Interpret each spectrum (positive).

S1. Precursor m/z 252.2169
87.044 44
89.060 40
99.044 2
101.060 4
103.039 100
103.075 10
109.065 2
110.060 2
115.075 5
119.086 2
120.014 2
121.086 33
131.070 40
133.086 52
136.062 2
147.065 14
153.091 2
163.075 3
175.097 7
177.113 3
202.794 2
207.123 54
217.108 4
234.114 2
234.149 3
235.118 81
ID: Ion formula probably C12H30NO4+. This ion alone may not settle the call. Eluted at 187 s.
Annotated peaks: 133.086 = C6H13O3+; 131.070 = C6H11O3+; 115.075 = C6H11O2+; 103.075 = C5H11O2+; 103.039 = C4H7O3+; 89.060 = C4H9O2+; 87.044 = C4H7O2+

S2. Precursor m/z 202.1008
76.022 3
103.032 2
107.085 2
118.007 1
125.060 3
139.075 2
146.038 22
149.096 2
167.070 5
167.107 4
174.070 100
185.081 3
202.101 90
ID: Ion C8H16N3OS+, likely [M+H]+ of C8H15N3OS; structure open. A better scan would help confirm this. Eluted at 170 s.
Annotated peaks: 202.101 = C8H16N3OS+ precursor; 174.070 = C6H12N3OS+ (loss of C2H4); 146.038 = C4H8N3OS+ (loss of C4H8)

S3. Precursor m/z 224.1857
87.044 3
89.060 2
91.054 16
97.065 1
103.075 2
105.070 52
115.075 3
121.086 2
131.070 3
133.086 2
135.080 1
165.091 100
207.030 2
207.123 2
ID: Ion C10H26NO4+, likely [M+NH4]+ of C10H22O4; structure open. Eluted at 170 s.

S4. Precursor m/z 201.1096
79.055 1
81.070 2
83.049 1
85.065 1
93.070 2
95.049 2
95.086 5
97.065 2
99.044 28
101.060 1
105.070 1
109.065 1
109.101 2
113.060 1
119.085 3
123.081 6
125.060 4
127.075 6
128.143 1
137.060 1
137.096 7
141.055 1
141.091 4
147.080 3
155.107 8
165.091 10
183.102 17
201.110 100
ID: [M+Na]+ of C8H18O4; a weak lead is 2-[2-(2-Ethoxyethoxy)ethoxy]ethanol, CCOCCOCCOCCO or something close to it. Class: Organooxygen compounds. This ion alone may not settle the call. Eluted at 186 s.
Annotated peaks: 201.110 = C8H18NaO4+ precursor; 141.091 = C8H13O2+ (loss of H5NaO2); 127.075 = C7H11O2+ (loss of CH7NaO2); 123.081 = C8H11O+ (loss of H7NaO3); 109.101 = C8H13+ (loss of H5NaO4); 109.065 = C7H9O+ (loss of CH9NaO3); 99.044 = C5H7O2+; 97.065 = C6H9O+; 95.086 = C7H11+; 95.049 = C6H7O+; 93.070 = C7H9+; 85.065 = C5H9O+; 81.070 = C6H9+

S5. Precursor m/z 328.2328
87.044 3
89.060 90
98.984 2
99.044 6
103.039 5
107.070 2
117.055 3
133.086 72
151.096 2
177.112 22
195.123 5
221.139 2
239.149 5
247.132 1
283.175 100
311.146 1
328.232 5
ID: Tentatively CCOCCOCCOCCOCCOCCOCCO (C14H30O7, [M+NH4]+). Class: Organooxygen compounds. Eluted at 178 s.
Chance of each structure for C14H30O7 [M+NH4]+: CCOCCOCCOCCOCCOCCOCCO (0.63); other (0.37)
Annotated peaks: 328.232 = C14H34NO7+ precursor; 283.175 = C12H27O7+ (loss of C2H7N); 239.149 = C10H23O6+ (loss of C4H11NO); 195.123 = C8H19O5+; 177.112 = C8H17O4+; 133.086 = C6H13O3+; 103.039 = C4H7O3+; 99.044 = C5H7O2+; 89.060 = C4H9O2+

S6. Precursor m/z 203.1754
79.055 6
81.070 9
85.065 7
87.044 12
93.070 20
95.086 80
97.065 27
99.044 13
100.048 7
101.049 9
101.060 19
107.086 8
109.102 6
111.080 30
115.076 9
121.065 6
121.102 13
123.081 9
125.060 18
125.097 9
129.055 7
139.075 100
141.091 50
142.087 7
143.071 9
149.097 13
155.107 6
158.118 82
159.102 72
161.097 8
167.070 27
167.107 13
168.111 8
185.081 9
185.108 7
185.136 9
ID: Mass differences fit C2H7N to 158.118. By mass alone: 158.118 C8H16NO2+, 115.076 C6H11O2+, 101.060 C5H9O2+, 95.086 C7H11+, 87.044 C4H7O2+, 85.065 C5H9O+. No confident formula. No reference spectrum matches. Eluted at 188 s.

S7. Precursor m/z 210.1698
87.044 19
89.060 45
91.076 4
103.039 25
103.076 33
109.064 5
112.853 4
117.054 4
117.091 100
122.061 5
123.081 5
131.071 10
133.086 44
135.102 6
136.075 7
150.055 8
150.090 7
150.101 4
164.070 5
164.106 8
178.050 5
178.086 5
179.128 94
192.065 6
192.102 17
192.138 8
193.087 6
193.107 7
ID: Ion C9H24NO4+, likely [M+NH4]+ of C9H20O4; structure open. Class: Organooxygen compounds. A better scan would help confirm this. Eluted at 184 s.
Chance of each structure for C9H20O4 [M+NH4]+: 1-[2-(2-hydroxypropoxy)propoxy]propan-2-ol, CC(O)COCC(C)OCC(C)O (0.11); 3-[3-(3-hydroxypropoxy)propoxy]propan-1-ol, OCCCOCCCOCCCO (0.08); other (0.81)
Annotated peaks: 179.128 = C8H19O4+ (loss of CH5N); 135.102 = C6H15O3+ (loss of C3H9NO); 133.086 = C6H13O3+ (loss of C3H11NO); 117.091 = C6H13O2+ (loss of C3H11NO2); 109.064 = C7H9O+; 103.076 = C5H11O2+; 103.039 = C4H7O3+; 91.076 = C4H11O2+; 89.060 = C4H9O2+; 87.044 = C4H7O2+

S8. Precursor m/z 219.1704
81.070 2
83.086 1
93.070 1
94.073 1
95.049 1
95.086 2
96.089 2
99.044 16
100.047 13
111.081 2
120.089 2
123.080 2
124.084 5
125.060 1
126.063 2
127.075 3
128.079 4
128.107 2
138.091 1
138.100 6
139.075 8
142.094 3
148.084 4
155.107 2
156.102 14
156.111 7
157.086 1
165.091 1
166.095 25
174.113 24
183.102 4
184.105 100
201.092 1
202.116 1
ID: Ion C10H23N2O3+, likely [M+NH4]+ of C10H19NO3; structure open. Some main peaks are unassigned, so the spectrum may be mixed. Eluted at 190 s.

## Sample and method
Source given for the study: environmental samples
Instrument: Q Exactive
Study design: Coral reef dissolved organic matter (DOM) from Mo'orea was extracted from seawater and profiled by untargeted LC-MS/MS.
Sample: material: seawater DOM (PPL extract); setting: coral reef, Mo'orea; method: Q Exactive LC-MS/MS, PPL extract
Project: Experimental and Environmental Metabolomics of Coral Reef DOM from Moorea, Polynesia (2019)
